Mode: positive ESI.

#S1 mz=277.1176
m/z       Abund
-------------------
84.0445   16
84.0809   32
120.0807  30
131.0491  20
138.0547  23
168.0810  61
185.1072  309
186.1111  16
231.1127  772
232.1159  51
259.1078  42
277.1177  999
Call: Tentative composition C14H17N2O4+. This scan alone may not settle the call. Confidence 0.67. Eluted at 0.9 min.
Peaks:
- 277.1177 precursor
- 259.1078 C14H15N2O3+ (H2O lost)
- 231.1127 C13H15N2O2+ (CH2O2 lost)
- 185.1072 C12H13N2+ (C2H4O4 lost)
- 168.0810 C12H10N+
- 84.0809 C5H10N+

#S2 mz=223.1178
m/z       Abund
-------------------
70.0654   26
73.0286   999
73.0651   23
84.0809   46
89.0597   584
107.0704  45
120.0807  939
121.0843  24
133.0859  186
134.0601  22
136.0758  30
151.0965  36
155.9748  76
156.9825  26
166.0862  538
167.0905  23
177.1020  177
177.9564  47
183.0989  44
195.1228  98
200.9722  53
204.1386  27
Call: Small ions: 120.0807 C8H10N+, 89.0597 C4H9O2+, 73.0286 C3H5O2+. Commonly read as 120.0807 (phenylalanine immonium), 89.0597 (polyethylene glycol unit), though other structures fit. Eluted at 0.9 min.

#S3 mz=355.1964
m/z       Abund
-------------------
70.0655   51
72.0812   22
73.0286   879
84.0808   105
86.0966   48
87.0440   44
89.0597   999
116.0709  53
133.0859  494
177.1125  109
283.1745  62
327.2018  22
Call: Small ions: 116.0709 C5H10NO2+, 89.0597 C4H9O2+, 84.0808 C5H10N+, 73.0286 C3H5O2+, 70.0655 C4H8N+. Commonly read as 89.0597 (polyethylene glycol unit), though other structures fit. Candidate ion formulas, none certain: C16H27N4O5+ (score 0.21, explains 93%). Eluted at 0.9 min.

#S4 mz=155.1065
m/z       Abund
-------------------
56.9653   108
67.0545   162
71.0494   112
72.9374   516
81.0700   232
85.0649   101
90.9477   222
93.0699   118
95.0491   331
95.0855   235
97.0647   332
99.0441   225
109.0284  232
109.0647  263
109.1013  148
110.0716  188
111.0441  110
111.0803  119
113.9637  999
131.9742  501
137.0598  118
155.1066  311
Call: Ion C9H15O2+, likely [M+H]+ of C9H14O2; structure open. Eluted at 1.0 min.

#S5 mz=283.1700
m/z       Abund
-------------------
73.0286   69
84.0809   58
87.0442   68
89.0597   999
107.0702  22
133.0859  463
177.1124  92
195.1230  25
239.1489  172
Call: Small ions: 89.0597 C4H9O2+, 87.0442 C4H7O2+, 84.0809 C5H10N+, 73.0286 C3H5O2+. Commonly read as 89.0597 (polyethylene glycol unit), though other structures fit. Eluted at 1.0 min.

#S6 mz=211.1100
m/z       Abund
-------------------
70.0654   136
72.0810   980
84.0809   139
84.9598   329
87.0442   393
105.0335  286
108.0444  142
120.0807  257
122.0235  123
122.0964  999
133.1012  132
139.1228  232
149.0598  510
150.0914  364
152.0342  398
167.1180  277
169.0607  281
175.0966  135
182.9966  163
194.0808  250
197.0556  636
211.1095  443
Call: Small ions: 133.1012 C10H13+, 72.0810 C4H10N+. Eluted at 1.0 min.

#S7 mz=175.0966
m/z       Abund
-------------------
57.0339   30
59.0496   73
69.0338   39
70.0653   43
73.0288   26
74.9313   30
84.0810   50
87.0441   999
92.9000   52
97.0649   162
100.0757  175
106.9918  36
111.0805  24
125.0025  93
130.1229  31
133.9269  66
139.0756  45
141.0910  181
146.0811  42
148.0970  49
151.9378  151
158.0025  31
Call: Ion C8H15O4+, likely [M+H]+ of C8H14O4; structure open. Confidence 0.79. Eluted at 1.0 min.
Peaks:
- 139.0756 C8H11O2+ (2 H2O lost)
- 97.0649 C6H9O+ (C2H6O3 lost)
- 87.0441 C4H7O2+ (C4H8O2 lost)
- 59.0496 C3H7O+

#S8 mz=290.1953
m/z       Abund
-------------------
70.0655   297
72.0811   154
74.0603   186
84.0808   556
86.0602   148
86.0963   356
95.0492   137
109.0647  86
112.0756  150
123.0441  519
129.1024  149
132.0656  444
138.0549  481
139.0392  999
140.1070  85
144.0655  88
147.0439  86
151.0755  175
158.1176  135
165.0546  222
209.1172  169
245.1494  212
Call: Tentative composition C14H28NO5+. This scan alone may not settle the call. Confidence 0.74. Eluted at 1.0 min.
Peaks:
- 209.1172 C12H17O3+ (C2H11NO2 lost)
- 158.1176 C8H16NO2+
- 151.0755 C9H11O2+
- 147.0439 C9H7O2+
- 144.0655 C6H10NO3+
- 140.1070 C8H14NO+
- 139.0392 C7H7O3+
- 138.0549 C7H8NO2+
- 132.0656 C5H10NO3+
- 123.0441 C7H7O2+
- 112.0756 C6H10NO+
- 109.0647 C7H9O+
- 95.0492 C6H7O+
- 86.0963 C5H12N+
- 86.0602 C4H8NO+
- 84.0808 C5H10N+
- 74.0603 C3H8NO+
- 72.0811 C4H10N+
- 70.0655 C4H8N+

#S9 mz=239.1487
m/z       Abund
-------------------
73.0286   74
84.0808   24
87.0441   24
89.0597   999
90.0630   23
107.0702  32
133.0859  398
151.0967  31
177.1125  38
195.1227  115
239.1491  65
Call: Likely pentaethylene glycol, OCCOCCOCCOCCOCCO (C10H22O6, [M+H]+). Likely class: Organooxygen compounds. Confidence 0.87. Eluted at 1.0 min.
Peaks:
- 239.1491 precursor
- 195.1227 C8H19O5+ (C2H4O lost)
- 133.0859 C6H13O3+ from *CCOCCOCCO
- 89.0597 C4H9O2+ from *CCOCCO
- 73.0286 C3H5O2+
Possible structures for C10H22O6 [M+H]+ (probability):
- pentaethylene glycol, OCCOCCOCCOCCOCCO 87%
- something else 13%

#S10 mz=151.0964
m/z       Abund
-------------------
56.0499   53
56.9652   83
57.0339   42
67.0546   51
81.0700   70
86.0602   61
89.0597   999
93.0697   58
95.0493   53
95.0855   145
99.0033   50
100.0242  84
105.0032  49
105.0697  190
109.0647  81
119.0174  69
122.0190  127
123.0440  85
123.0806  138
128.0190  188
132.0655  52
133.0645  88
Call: [M+H]+ of C6H14O4; best candidate, uncertain: Triethylene glycol, OCCOCCOCCO. Confidence 0.53. Eluted at 1.0 min.
Peaks:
- 89.0597 C4H9O2+ (C2H6O2 lost)
- 67.0546 C5H7+ (CH8O4 lost)
- 57.0339 C3H5O+ (C3H10O3 lost)
Possible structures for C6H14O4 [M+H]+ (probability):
- Triethylene glycol, OCCOCCOCCO 53%
- something else 47%

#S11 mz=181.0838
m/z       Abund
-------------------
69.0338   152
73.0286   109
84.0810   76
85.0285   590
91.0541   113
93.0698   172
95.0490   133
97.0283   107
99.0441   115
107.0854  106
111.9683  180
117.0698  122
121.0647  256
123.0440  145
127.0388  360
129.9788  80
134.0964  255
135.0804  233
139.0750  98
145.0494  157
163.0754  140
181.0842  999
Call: Small ions: 85.0285 C4H5O2+, 73.0286 C3H5O2+, 69.0338 C4H5O+. Eluted at 1.0 min.

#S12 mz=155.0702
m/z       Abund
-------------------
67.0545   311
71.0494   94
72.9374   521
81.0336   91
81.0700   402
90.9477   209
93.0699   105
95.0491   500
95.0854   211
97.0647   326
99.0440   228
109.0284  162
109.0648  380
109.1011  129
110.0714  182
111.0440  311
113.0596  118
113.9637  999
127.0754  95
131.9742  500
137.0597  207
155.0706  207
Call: The ion is C8H11O3+. Confidence 0.97. Eluted at 1.1 min.
Peaks:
- 155.0706 precursor
- 137.0597 C8H9O2+ (H2O lost)
- 127.0754 C7H11O2+ (CO lost)
- 113.0596 C6H9O2+ (C2H2O lost)
- 111.0440 C6H7O2+ (C2H4O lost)
- 109.0648 C7H9O+ (CH2O2 lost)
- 109.0284 C6H5O2+ (C2H6O lost)
- 99.0440 C5H7O2+ (C3H4O lost)
- 97.0647 C6H9O+ (C2H2O2 lost)
- 95.0491 C6H7O+ (C2H4O2 lost)
- 93.0699 C7H9+ (CH2O3 lost)
- 81.0700 C6H9+ (C2H2O3 lost)
- 81.0336 C5H5O+ (C3H6O2 lost)
- 71.0494 C4H7O+ (C4H4O2 lost)
- 67.0545 C5H7+ (C3H4O3 lost)

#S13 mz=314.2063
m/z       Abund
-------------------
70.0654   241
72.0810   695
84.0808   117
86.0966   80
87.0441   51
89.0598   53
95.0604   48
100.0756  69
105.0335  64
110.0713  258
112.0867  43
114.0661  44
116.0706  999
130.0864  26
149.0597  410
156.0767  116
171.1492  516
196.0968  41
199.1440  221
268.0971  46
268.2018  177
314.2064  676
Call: Tentatively Val-Val-Pro, CC(C)C(N)C(=O)NC(C(=O)N1CCCC1C(=O)O)C(C)C or a related isomer (C15H27N3O4, [M+H]+). Confidence 0.50. Eluted at 1.1 min.
Peaks:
- 314.2064 precursor
- 268.2018 C14H26N3O2+ (CH2O2 lost)
- 199.1440 C10H19N2O2+
- 196.0968 C10H14NO3+
- 171.1492 C9H19N2O+
- 156.0767 C6H10N3O2+
- 149.0597 C9H9O2+
- 116.0706 C5H10NO2+
- 114.0661 C4H8N3O+
- 112.0867 C5H10N3+
- 110.0713 C5H8N3+
- 105.0335 C7H5O+
- 100.0756 C5H10NO+
- 95.0604 C5H7N2+
- 87.0441 C4H7O2+
- 86.0966 C5H12N+
- 84.0808 C5H10N+
- 72.0810 C4H10N+
- 70.0654 C4H8N+
Possible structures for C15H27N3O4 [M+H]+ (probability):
- Val-Val-Pro, CC(C)C(N)C(=O)NC(C(=O)N1CCCC1C(=O)O)C(C)C 38%
- something else 62%

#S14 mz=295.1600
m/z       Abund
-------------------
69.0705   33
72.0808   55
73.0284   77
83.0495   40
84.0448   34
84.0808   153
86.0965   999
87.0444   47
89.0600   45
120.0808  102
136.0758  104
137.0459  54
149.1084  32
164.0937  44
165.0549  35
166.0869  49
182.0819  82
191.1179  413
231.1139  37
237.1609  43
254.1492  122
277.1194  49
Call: Small ions: 120.0808 C8H10N+, 86.0965 C5H12N+, 84.0808 C5H10N+, 73.0284 C3H5O2+, 72.0808 C4H10N+. Commonly read as 86.0965 (leucine or isoleucine immonium), 84.0808 (lysine or pipecolate immonium), though other structures fit. Eluted at 1.1 min.

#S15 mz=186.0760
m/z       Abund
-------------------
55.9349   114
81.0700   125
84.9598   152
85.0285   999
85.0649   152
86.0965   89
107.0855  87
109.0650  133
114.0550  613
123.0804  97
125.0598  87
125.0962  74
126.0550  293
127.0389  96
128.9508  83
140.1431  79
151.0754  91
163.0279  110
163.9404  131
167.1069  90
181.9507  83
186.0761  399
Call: Tentative composition C8H12NO4+. Confidence 0.81. Eluted at 1.1 min.
Peaks:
- 186.0761 precursor
- 127.0389 C6H7O3+ (C2H5NO lost)
- 126.0550 C6H8NO2+ (C2H4O2 lost)
- 125.0598 C7H9O2+ (CH3NO2 lost)
- 114.0550 C5H8NO2+ (C3H4O2 lost)
- 109.0650 C7H9O+ (CH3NO3 lost)
- 86.0965 C5H12N+ (C3O4 lost)
- 85.0649 C5H9O+
- 85.0285 C4H5O2+
- 81.0700 C6H9+

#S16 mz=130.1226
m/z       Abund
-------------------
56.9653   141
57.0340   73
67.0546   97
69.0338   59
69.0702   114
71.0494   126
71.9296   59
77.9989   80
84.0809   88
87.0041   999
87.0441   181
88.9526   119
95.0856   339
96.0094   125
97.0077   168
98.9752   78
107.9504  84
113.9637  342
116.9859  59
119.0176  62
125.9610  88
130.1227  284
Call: The ion is C7H16NO+. Some main peaks are unassigned, so the spectrum may be mixed. Eluted at 1.1 min.

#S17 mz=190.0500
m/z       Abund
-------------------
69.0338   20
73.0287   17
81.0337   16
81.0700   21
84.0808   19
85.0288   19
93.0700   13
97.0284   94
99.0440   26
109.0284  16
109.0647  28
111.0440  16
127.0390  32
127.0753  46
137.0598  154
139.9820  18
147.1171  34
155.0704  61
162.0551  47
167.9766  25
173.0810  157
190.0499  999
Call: The ion is C10H8NO3+. Eluted at 1.1 min.

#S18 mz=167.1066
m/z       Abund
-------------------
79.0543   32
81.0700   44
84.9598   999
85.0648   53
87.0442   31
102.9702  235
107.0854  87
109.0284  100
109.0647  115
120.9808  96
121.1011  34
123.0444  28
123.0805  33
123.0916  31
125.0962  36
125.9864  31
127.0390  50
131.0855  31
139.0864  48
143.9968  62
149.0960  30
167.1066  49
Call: Ion C10H15O2+, likely [M+H]+ of C10H14O2; structure open. Some main peaks are unassigned, so the spectrum may be mixed. Eluted at 1.1 min.

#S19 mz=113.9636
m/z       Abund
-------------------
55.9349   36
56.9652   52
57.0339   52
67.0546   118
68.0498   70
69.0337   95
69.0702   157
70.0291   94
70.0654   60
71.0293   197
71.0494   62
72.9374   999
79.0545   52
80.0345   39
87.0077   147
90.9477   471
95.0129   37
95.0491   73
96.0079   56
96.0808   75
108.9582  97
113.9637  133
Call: Probably not a sample metabolite as such: iron adduct ion, FeC2H4NO+. Confidence 0.97. Eluted at 1.2 min.

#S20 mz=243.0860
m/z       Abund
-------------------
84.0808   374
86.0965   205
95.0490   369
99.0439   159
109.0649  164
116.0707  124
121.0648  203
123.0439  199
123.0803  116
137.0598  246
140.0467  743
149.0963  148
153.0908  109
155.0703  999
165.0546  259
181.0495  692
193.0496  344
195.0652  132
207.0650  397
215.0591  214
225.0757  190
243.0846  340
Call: Mass differences fit H2O to 225.0757, 2 H2O to 207.0650. Small ions: 84.0808 C5H10N+. Commonly read as 84.0808 (lysine or pipecolate immonium), though other structures fit. Eluted at 1.2 min.

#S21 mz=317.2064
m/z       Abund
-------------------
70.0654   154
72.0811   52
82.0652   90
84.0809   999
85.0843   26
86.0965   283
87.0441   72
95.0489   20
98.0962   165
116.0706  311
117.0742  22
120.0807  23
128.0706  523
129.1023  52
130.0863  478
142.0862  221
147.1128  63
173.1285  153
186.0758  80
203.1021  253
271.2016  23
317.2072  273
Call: Ion C15H29N2O5+, likely [M+H]+ of C15H28N2O5; structure open. Confidence 0.87. Eluted at 1.2 min.
Peaks:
- 317.2072 precursor
- 203.1021 C8H15N2O4+
- 186.0758 C8H12NO4+
- 173.1285 C8H17N2O2+
- 147.1128 C6H15N2O2+
- 142.0862 C7H12NO2+
- 130.0863 C6H12NO2+
- 129.1023 C6H13N2O+
- 128.0706 C6H10NO2+
- 116.0706 C5H10NO2+
- 98.0962 C6H12N+
- 87.0441 C4H7O2+
- 86.0965 C5H12N+
- 84.0809 C5H10N+
- 82.0652 C5H8N+
- 72.0811 C4H10N+
- 70.0654 C4H8N+

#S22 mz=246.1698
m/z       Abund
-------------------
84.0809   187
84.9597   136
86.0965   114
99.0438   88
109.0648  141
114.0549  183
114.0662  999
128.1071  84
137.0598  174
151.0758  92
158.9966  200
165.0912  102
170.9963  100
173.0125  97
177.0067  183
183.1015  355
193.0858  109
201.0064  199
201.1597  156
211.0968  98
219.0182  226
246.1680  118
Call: Tentative composition C12H24NO4+. Eluted at 1.2 min.

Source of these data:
Source given for the study: environmental samples
Acquired on: Q Exactive
Preparation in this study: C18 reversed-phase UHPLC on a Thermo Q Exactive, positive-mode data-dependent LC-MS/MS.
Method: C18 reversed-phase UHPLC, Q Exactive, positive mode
Data set: EMP 500 Metabolomics
Tags: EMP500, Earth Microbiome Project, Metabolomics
